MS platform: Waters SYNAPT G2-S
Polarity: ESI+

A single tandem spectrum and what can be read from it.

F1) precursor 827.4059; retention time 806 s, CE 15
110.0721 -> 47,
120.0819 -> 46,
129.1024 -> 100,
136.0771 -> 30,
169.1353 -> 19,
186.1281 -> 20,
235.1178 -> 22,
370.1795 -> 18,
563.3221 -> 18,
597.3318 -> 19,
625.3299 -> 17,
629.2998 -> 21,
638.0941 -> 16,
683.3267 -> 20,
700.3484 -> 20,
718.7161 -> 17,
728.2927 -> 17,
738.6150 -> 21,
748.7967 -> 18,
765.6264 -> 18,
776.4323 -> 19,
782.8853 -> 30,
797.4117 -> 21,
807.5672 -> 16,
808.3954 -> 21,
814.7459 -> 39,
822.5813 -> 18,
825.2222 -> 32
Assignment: Fragments with one fitting formula: 129.1024 C6H13N2O+, 110.0721 C5H8N3+. Possible markers: 110.0721 (histidine immonium). The spectrum may be mixed.
